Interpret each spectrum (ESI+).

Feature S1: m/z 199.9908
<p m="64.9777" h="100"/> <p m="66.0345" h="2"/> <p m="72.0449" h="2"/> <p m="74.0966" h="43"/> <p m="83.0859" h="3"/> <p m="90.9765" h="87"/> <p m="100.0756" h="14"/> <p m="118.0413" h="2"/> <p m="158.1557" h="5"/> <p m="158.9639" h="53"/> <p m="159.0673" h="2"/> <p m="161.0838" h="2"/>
Reads as inorganic or metal-containing ion. RT = 366 s

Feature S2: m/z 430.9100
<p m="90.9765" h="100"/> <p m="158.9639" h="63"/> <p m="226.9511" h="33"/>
Reads as inorganic or metal-containing ion. RT = 366 s

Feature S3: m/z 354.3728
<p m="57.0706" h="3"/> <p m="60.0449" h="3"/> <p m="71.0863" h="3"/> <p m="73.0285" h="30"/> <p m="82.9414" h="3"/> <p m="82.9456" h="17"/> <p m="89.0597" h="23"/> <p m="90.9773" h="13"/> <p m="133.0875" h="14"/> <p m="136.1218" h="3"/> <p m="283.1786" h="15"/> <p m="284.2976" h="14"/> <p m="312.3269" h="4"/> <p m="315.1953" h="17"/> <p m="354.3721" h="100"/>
Ion formula probably C23H48NO+. This scan alone may not settle the call. RT = 366 s

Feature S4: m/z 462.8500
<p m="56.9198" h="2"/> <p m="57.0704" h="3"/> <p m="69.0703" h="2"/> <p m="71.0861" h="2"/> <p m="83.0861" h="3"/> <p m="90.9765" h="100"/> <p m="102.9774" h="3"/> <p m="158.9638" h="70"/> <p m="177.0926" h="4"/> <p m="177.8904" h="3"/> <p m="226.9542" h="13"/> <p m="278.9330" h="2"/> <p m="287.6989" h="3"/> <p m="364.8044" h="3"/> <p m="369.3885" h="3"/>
Likely salt cluster ion: C4H8O10Cl2Na6K+. RT = 366 s

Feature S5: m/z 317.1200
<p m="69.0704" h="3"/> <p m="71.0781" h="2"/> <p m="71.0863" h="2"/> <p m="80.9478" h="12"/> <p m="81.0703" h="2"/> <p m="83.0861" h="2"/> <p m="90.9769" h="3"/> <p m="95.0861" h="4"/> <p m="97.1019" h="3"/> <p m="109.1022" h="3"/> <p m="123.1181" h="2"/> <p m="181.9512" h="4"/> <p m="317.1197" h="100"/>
Ion formula probably C12H22NaO8+. This ion alone may not settle the call. RT = 368 s

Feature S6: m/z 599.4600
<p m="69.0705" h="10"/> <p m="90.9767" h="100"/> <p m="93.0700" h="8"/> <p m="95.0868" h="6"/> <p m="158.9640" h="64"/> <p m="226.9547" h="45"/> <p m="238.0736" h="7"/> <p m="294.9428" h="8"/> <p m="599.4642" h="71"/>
Low-mass fragments fit 93.0700 C7H9+, 69.0705 C5H9+. RT = 368 s

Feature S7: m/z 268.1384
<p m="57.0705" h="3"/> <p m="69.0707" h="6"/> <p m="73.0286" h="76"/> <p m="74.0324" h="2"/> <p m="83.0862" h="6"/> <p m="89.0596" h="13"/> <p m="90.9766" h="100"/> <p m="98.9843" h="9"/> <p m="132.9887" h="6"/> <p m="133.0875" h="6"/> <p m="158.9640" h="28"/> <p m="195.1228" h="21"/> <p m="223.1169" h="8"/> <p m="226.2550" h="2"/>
Ion formula probably C10H22NO7+. This scan alone may not settle the call. Some main peaks are unassigned, so the spectrum may be mixed. RT = 368 s

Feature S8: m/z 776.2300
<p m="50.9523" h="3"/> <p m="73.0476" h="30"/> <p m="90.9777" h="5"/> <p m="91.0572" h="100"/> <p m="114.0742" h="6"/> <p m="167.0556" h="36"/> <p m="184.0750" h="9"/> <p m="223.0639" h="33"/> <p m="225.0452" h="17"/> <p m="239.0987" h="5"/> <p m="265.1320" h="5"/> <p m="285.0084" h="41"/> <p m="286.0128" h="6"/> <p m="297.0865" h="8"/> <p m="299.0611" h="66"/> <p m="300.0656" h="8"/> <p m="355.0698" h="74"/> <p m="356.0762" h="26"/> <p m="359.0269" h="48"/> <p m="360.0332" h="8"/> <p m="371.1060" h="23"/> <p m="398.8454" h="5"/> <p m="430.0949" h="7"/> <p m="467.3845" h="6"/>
Reads as siloxane background ion. RT = 370 s

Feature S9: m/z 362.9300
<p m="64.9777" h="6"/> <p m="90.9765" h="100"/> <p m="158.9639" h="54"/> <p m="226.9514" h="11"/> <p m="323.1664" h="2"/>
Likely salt cluster ion: C2H9O10SNa6+. RT = 372 s

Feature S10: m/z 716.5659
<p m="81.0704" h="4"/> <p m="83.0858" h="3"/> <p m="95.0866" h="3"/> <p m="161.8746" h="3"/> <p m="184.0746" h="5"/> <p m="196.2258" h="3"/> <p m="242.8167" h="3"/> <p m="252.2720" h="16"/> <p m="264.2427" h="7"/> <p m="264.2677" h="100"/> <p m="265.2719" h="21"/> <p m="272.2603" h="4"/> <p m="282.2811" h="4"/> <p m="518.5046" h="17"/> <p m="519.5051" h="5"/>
Ion C40H78NO9+, likely [M+H]+ of C40H77NO9; structure open. Likely class: Sphingolipids. This scan alone may not settle the call. RT = 374 s.
Peak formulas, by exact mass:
m/z 184.0746 C12H10NO+
m/z 264.2677 C18H34N+

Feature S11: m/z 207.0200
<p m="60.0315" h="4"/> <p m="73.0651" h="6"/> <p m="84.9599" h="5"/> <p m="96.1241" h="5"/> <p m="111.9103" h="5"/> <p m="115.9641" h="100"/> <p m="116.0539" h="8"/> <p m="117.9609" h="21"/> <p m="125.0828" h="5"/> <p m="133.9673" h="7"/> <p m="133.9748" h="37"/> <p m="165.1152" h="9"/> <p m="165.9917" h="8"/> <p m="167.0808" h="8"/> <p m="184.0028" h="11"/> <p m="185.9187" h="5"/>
Reads as inorganic or metal-containing ion. This scan alone may not settle the call. RT = 374 s

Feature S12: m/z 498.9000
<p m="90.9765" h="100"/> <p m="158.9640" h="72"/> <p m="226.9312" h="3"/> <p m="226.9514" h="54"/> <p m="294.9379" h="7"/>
Likely salt cluster ion: C7H3O10F6Na6+. RT = 374 s

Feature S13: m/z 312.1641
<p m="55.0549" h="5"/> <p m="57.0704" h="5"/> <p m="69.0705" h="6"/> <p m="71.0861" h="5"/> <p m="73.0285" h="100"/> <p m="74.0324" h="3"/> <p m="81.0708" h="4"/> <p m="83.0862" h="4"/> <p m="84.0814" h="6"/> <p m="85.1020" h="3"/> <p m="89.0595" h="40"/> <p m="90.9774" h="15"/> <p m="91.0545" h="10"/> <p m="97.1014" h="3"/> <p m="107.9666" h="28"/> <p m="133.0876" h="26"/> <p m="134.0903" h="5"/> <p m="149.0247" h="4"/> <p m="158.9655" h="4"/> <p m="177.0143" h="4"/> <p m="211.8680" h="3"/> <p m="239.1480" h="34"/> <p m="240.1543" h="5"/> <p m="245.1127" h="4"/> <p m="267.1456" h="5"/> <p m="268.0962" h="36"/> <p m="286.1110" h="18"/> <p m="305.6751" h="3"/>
Ion formula probably C12H26NO8+. RT = 374 s.
Peak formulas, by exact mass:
m/z 55.0549 C4H7+
m/z 57.0704 C4H9+
m/z 69.0705 C5H9+
m/z 71.0861 C5H11+
m/z 73.0285 C3H5O2+
m/z 89.0595 C4H9O2+
m/z 91.0545 C7H7+
m/z 239.1480 C10H23O6+ (loss of C2H3NO2)

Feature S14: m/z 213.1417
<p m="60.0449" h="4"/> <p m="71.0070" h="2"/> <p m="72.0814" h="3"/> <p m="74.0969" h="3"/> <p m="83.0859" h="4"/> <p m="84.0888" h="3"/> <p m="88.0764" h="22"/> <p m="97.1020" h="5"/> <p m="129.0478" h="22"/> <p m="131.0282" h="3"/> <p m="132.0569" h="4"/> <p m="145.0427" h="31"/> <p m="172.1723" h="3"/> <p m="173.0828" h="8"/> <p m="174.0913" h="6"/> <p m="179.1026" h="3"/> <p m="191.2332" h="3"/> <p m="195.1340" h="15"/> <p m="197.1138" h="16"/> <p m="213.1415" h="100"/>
Low-mass fragments fit 97.1020 C7H13+, 83.0859 C6H11+, 74.0969 C4H12N+, 72.0814 C4H10N+. RT = 375 s

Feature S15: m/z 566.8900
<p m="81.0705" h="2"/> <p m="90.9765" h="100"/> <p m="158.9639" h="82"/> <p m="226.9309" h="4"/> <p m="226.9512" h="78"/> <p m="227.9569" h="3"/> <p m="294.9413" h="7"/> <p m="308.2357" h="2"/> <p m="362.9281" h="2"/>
Reads as inorganic or metal-containing ion. RT = 375 s

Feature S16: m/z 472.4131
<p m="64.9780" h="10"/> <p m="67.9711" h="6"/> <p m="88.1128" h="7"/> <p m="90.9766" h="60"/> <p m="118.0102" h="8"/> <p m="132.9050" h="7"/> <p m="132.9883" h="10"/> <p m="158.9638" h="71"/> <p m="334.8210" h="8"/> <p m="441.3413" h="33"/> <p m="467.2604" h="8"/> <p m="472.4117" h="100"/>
Composition C29H55NNaO2+; not identified further. This ion alone may not settle the call. Some main peaks are unassigned, so the spectrum may be mixed. RT = 376 s

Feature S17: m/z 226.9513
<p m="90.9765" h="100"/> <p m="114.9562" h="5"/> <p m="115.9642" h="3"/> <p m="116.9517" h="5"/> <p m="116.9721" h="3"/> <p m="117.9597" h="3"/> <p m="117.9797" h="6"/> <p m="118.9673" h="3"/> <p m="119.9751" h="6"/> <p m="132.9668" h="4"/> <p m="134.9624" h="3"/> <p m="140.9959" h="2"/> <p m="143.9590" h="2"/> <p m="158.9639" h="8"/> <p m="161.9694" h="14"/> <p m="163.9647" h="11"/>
Reads as inorganic or metal-containing ion. RT = 378 s

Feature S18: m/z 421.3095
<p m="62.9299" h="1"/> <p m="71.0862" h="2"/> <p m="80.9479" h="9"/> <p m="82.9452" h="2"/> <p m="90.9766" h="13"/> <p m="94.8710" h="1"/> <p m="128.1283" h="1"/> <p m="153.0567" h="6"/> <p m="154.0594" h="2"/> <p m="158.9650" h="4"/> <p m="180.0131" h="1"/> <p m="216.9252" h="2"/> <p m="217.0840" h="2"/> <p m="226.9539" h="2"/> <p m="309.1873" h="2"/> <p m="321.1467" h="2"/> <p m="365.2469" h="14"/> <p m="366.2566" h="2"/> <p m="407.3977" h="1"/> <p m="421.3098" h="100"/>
Mass differences fit C4H8 to 365.2469. Low-mass fragments fit 71.0862 C5H11+. RT = 378 s

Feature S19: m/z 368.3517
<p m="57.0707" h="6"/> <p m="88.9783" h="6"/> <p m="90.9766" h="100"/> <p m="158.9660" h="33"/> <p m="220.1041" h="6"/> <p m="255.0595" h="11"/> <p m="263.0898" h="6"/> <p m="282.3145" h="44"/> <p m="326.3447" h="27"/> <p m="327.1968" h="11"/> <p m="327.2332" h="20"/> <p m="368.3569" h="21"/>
Composition C23H46NO2+; not identified further. This scan alone may not settle the call. Some main peaks are unassigned, so the spectrum may be mixed. RT = 379 s

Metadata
Source: Homo sapiens
Acquired on: Q Exactive
Preparation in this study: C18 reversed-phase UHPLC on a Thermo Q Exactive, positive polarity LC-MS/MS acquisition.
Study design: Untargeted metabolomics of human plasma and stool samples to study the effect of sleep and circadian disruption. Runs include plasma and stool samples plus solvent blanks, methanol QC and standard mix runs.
Material: blood plasma
Method: C18 RP-UHPLC, positive mode, Q Exactive
Data set: ONR HumanStudy
Accession: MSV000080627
